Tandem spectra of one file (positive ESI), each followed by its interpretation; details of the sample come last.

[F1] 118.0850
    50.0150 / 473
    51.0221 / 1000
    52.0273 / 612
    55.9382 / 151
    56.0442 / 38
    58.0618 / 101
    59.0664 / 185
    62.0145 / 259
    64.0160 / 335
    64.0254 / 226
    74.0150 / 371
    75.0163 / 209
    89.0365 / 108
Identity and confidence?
Best ion formula, uncertain: C5H12NO2+. A better scan would help confirm this. Much of the strong signal is not assigned to this ion. RT 1.6 min.

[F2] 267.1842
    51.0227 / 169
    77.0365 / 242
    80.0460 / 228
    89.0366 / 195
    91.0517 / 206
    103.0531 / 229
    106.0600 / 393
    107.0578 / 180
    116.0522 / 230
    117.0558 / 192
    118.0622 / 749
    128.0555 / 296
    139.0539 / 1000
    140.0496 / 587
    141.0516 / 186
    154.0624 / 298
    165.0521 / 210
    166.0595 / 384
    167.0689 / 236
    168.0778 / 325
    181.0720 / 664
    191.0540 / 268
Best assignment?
Likely calcium adduct ion: CaC14H29NO+. RT 1.8 min.

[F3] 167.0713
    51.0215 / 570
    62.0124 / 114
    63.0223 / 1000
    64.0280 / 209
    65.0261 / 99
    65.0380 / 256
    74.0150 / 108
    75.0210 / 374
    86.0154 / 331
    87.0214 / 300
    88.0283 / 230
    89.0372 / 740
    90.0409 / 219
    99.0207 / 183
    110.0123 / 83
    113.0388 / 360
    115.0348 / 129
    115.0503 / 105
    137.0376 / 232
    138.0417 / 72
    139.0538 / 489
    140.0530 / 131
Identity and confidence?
Precursor loses 3 H2O to 113.0388. Fragments with one fitting formula: 113.0388 C9H5+. Ranked ion formulas (unconfirmed): C9H11O3+, score 0.45. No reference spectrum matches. RT 1.8 min.

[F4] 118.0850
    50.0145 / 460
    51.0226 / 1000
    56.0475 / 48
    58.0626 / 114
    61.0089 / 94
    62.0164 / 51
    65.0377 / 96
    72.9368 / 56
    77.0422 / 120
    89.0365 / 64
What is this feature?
Best ion formula, uncertain: C5H12NO2+. RT 1.7 min.
Peak assignments: 51.0226 C4H3+ | 65.0377 C5H5+

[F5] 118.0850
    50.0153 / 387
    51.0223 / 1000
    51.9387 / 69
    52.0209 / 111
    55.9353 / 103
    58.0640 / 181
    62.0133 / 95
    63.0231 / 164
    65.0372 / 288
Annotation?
Best ion formula, uncertain: C5H12NO2+. Likely class: Carboxylic acids and derivatives. RT 1.7 min.
Peak assignments: 51.0223 C4H3+ | 58.0640 C3H8N+ | 65.0372 C5H5+

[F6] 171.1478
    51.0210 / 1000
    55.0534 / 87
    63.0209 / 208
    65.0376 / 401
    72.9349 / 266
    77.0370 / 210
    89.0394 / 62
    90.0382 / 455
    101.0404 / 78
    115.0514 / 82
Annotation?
Best ion formula, uncertain: C9H19N2O+. A better scan would help confirm this. Much of the strong signal is not assigned to this ion. RT 1.6 min.

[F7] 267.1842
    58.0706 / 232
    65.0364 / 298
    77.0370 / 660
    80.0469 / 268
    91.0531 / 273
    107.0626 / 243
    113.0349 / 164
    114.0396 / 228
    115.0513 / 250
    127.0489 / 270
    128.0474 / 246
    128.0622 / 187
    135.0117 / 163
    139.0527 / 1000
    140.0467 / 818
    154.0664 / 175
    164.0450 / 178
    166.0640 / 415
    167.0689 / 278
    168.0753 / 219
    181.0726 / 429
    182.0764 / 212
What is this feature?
Likely calcium adduct ion: CaC14H29NO+. RT 1.8 min.

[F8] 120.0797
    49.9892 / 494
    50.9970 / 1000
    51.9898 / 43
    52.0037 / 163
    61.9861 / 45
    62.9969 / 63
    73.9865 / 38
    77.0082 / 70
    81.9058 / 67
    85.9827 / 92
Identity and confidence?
The ion is C8H10N+. A better scan would help confirm this. Much of the strong signal is not assigned to this ion. RT 1.6 min.

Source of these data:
Species: Antarctic bacteria
Acquired on: Agilent QTOF
Medium: IMA
Treatment: lipopolysaccharide (LPS)
Data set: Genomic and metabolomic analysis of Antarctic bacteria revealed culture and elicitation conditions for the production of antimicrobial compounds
Keywords: Metabolome, Antarctic, Bacteria
MassIVE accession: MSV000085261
